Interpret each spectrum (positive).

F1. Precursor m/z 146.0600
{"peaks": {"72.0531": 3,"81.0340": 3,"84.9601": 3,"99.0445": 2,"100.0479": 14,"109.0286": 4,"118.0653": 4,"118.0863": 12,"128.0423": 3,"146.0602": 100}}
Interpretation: Best ion formula, uncertain: C9H8NO+. RT 30 s.

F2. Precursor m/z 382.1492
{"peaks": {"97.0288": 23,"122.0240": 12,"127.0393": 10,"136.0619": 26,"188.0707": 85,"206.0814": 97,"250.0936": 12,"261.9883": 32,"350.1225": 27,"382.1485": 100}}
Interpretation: Neutral losses: CH4O to 350.1225. Small ions: 136.0619 C5H6N5+, 127.0393 C6H7O3+, 97.0288 C5H5O2+. Formula: undetermined. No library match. RT 17 s.

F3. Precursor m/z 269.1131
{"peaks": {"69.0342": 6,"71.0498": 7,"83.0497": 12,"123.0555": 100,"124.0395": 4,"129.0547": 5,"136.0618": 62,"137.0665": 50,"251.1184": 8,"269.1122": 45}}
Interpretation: Likely formula C12H17N2O5 ([M]+, ion C12H17N2O5+). RT 16 s.

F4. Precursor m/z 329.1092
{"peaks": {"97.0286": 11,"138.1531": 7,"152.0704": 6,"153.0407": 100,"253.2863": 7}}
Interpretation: Candidate ion formulas, none certain: C12H17N4O7+ (score 0.73, explains 75%). The first would be C12H16N4O7 as [M+H]+. If C12H17N4O7+: peaks explained: 153.0407 C5H5N4O2+, 152.0704 C8H10NO2+, 97.0286 C5H5O2+. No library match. RT 25 s.

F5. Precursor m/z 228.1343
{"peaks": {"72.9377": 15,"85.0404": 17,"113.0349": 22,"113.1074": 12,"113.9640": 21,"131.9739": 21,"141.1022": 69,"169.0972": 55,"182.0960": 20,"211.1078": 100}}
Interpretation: Likely formula C10H17N3O3 ([M+H]+, ion C10H18N3O3+). RT 32 s.
Ranked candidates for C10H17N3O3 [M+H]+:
39% Cordycedipeptide A, CCC(C)C1NC(=O)C(CC(N)=O)NC1=O
20% CC(C)CC1NC(=O)C(CC(N)=O)NC1=O
41% something else
Fragment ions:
85.0404 C3H5N2O+
113.0349 C4H5N2O2+
113.1074 C6H13N2+
141.1022 C7H13N2O+ (C3H5NO2 lost)
169.0972 C8H13N2O2+ (C2H5NO lost)
211.1078 C10H15N2O3+ (NH3 lost)

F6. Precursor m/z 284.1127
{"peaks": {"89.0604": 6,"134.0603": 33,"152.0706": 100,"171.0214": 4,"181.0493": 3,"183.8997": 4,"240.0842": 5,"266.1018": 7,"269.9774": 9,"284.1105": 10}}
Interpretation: Likely formula C13H17NO6 ([M+H]+, ion C13H18NO6+). RT 27 s.
Fragment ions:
89.0604 C4H9O2+
134.0603 C8H8NO+
152.0706 C8H10NO2+
266.1018 C13H16NO5+ (H2O lost)
284.1105 C13H18NO6+ precursor

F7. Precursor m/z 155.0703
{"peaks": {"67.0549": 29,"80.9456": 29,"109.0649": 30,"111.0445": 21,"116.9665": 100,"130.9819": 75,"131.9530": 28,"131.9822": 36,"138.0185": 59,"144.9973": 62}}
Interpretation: Best ion formula, uncertain: C8H11O3+. Some main peaks are unassigned, so the spectrum may be mixed. RT 37 s.

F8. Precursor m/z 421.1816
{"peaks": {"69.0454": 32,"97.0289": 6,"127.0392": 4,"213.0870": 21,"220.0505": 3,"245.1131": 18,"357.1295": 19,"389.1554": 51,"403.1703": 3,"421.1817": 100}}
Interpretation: Best ion formula, uncertain: C17H29N2O10+. RT 18 s.
Fragment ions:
69.0454 C3H5N2+
97.0289 C5H5O2+
127.0392 C6H7O3+
213.0870 C9H13N2O4+
245.1131 C10H17N2O5+
357.1295 C15H21N2O8+ (C2H8O2 lost)
389.1554 C16H25N2O9+ (CH4O lost)
421.1817 C17H29N2O10+ precursor

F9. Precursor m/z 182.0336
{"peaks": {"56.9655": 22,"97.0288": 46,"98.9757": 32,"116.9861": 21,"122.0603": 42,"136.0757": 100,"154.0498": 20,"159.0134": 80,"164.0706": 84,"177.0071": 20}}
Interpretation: Formula: undetermined. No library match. RT 19 s.

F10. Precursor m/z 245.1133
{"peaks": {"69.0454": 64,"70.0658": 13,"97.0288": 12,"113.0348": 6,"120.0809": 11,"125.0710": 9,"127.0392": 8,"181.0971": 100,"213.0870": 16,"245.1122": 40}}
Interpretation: Likely formula C10H16N2O5 ([M+H]+, ion C10H17N2O5+). RT 19 s.
Fragment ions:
69.0454 C3H5N2+
70.0658 C4H8N+
97.0288 C5H5O2+
113.0348 C4H5N2O2+
120.0809 C8H10N+
125.0710 C6H9N2O+
127.0392 C6H7O3+
181.0971 C9H13N2O2+ (CH2O2 + H2O lost)
213.0870 C9H13N2O4+ (CH4O lost)
245.1122 C10H17N2O5+ precursor

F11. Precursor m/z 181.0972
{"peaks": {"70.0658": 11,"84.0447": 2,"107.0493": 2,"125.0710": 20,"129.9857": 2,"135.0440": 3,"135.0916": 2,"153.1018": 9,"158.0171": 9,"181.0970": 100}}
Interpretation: Best ion formula, uncertain: C9H13N2O2+. RT 24 s.
Fragment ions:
70.0658 C4H8N+
84.0447 C4H6NO+ (C5H7NO lost)
107.0493 C7H7O+ (C2H6N2O lost)
125.0710 C6H9N2O+ (C3H4O lost)
135.0440 C8H7O2+ (CH6N2 lost)
135.0916 C8H11N2+ (CH2O2 lost)
153.1018 C8H13N2O+ (CO lost)
181.0970 C9H13N2O2+ precursor

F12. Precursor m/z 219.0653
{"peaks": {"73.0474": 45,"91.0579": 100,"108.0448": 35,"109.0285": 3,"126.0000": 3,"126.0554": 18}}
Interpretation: Best ion formula, uncertain: C12H11O4+. Another ion of the same compound would help confirm this. Some main peaks are unassigned, so the spectrum may be mixed. RT 34 s.

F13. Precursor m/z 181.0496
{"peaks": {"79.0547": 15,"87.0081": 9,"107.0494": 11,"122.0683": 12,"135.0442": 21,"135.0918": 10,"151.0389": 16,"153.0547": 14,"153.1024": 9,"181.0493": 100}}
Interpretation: Neutral losses: CO to 153.0547, CH2O to 151.0389, CH2O2 to 135.0442, C2H2O3 to 107.0494. Small ions: 153.0547 C8H9O3+, 151.0389 C8H7O3+, 107.0494 C7H7O+, 87.0081 C3H3O3+, 79.0547 C6H7+. Formula: undetermined. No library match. RT 44 s.

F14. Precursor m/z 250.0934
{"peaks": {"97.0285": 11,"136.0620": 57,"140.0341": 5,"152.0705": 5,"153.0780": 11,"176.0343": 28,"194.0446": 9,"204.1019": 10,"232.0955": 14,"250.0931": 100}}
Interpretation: Best ion formula, uncertain: C10H12N5O3+. RT 20 s.
Fragment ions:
97.0285 C5H5O2+
136.0620 C5H6N5+
140.0341 C6H6NO3+
152.0705 C8H10NO2+ (C2H2N4O lost)
153.0780 C6H9N4O+ (C4H3NO2 lost)
194.0446 C7H6N4O3+•
250.0931 C10H12N5O3+ precursor

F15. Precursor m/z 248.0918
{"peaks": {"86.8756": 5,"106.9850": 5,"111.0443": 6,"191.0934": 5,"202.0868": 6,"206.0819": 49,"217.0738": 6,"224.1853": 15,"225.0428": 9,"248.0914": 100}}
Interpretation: Best ion formula, uncertain: C13H14NO4+. RT 33 s.
Ranked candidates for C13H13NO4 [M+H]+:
13% 1-(4-acetylphenyl)-5-oxopyrrolidine-3-carboxylic acid, CC(=O)c1ccc(N2CC(C(=O)O)CC2=O)cc1
3% CC(=O)Nc1cc2c(c3c1C(=O)CCC3)OCO2
84% something else
Fragment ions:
111.0443 C6H7O2+
191.0934 C11H13NO2+•
202.0868 C12H12NO2+ (CH2O2 lost)
206.0819 C11H12NO3+ (C2H2O lost)
217.0738 C12H11NO3+•
248.0914 C13H14NO4+ precursor

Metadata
The study covers: Botrytis cinerea, Bacillus subtilis
Mass spectrometer: Q Exactive HF
Sample: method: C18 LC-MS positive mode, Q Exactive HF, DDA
Data set: Botrytis-Bacillus - Interaction
